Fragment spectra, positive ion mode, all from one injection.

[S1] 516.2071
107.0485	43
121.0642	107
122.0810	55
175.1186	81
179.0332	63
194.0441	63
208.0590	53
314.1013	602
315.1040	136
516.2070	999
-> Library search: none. Formula: undetermined. Small ions: 122.0810 C4H12NO3+, 121.0642 C8H9O+, 107.0485 C7H7O+. Elutes at 103 s.

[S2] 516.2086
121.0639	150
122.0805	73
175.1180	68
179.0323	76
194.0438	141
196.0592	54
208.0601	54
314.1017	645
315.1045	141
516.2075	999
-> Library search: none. Formula: undetermined. Small ions: 122.0805 C4H12NO3+, 121.0639 C8H9O+. Elutes at 105 s.

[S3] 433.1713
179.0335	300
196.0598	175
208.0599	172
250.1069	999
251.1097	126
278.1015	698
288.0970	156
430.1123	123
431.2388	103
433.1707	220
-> C20H25N4O7+; most likely C20H24N4O7 as [M+H]+. No structure assigned. Confidence 0.81. Elutes at 107 s.
Fragment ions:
- 433.1707 precursor
- 288.0970 C14H14N3O4+
- 278.1015 C14H16NO5+
- 250.1069 C13H16NO4+
- 208.0599 C10H10NO4+
- 196.0598 C9H10NO4+
- 179.0335 C9H7O4+

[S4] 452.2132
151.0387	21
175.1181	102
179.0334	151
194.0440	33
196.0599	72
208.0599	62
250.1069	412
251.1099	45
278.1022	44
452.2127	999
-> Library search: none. Formula: undetermined. Elutes at 108 s.

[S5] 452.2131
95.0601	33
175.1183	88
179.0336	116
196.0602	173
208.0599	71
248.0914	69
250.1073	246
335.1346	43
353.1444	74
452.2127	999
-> Reads as calcium adduct ion (CaC16H39NO9Na+). Confidence 0.53. Elutes at 111 s.

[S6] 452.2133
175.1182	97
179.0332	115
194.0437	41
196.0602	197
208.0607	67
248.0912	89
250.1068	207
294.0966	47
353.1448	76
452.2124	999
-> Reads as calcium adduct ion (CaC16H39NO9Na+). Confidence 0.53. Elutes at 113 s.

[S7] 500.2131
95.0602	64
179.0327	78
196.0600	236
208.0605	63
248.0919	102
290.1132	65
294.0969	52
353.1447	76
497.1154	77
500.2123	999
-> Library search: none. Formula: undetermined. Small ions: 95.0602 C5H7N2+. Elutes at 120 s.

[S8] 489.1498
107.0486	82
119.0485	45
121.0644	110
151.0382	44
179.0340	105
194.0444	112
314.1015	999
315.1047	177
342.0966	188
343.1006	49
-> C23H25N2O10+; most likely C23H24N2O10 as [M+H]+. No structure assigned. Confidence 0.73. Elutes at 125 s.
Fragment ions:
- 342.0966 C18H16NO6+
- 314.1015 C17H16NO5+
- 194.0444 C9H8NO4+
- 179.0340 C9H7O4+
- 151.0382 C8H7O3+
- 121.0644 C8H9O+
- 119.0485 C8H7O+
- 107.0486 C7H7O+

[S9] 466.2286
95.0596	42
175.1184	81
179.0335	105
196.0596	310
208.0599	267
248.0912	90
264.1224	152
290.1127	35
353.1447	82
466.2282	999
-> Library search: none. Formula: undetermined. Small ions: 95.0596 C5H7N2+. Elutes at 131 s.

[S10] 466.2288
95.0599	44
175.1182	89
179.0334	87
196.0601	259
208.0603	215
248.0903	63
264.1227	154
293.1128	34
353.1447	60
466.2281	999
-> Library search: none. Formula: undetermined. Small ions: 95.0599 C5H7N2+. Elutes at 133 s.

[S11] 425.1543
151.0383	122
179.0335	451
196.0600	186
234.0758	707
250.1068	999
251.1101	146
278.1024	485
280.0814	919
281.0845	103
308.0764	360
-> C19H25N2O9+; most likely C19H24N2O9 as [M+H]+. No structure assigned. Confidence 0.79. Elutes at 136 s.
Fragment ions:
- 308.0764 C14H14NO7+
- 280.0814 C13H14NO6+
- 250.1068 C13H16NO4+
- 234.0758 C12H12NO4+
- 196.0600 C9H10NO4+
- 179.0335 C9H7O4+
- 151.0383 C8H7O3+

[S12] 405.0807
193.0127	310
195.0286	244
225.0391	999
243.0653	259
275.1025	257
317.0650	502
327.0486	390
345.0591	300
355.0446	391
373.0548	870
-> C19H17O10+; most likely C19H16O10 as [M+H]+. No structure assigned. Confidence 0.86. Elutes at 139 s.
Fragment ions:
- 373.0548 C18H13O9+
- 355.0446 C18H11O8+
- 345.0591 C17H13O8+
- 327.0486 C17H11O7+
- 317.0650 C16H13O7+
- 243.0653 C14H11O4+
- 225.0391 C10H9O6+
- 195.0286 C9H7O5+
- 193.0127 C9H5O5+

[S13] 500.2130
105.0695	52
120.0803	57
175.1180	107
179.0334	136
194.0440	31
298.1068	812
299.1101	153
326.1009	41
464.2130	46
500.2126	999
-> C24H30N5O7+; most likely C24H29N5O7 as [M+H]+. No structure assigned. Confidence 0.80. Elutes at 140 s.
Fragment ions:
- 500.2126 precursor
- 326.1009 C18H16NO5+
- 298.1068 C17H16NO4+
- 179.0334 C9H7O4+
- 175.1180 C6H15N4O2+
- 120.0803 C8H10N+
- 105.0695 C8H9+

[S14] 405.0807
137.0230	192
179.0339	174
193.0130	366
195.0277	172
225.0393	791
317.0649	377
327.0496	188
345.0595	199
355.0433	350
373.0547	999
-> C19H17O10+; most likely C19H16O10 as [M+H]+. No structure assigned. Confidence 0.86. Elutes at 144 s.
Fragment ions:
- 373.0547 C18H13O9+
- 355.0433 C18H11O8+
- 345.0595 C17H13O8+
- 327.0496 C17H11O7+
- 317.0649 C16H13O7+
- 225.0393 C10H9O6+
- 195.0277 C9H7O5+
- 193.0130 C9H5O5+
- 179.0339 C9H7O4+
- 137.0230 C7H5O3+

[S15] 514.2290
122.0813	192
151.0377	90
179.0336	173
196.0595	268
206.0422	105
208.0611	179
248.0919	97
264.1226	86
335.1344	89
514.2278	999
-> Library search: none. Formula: undetermined. Elutes at 151 s.

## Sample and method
Source given for the study: culture-fungus
MS platform: maXis
Study design: A deep-sea marine fungus from Antarctic trench sediment was grown on rice medium and extracted with methanol. The extract was separated by vacuum liquid chromatography into fractions, which were analysed by LC-MS.
Sample: medium: rice; material: fungal culture extract on rice medium; method: maXis QTOF LC-MS
Project: Deep Sea Marine Fungus VLC Fractions
Keywords: Fungus, Marine, Solid media, Extracts
Repository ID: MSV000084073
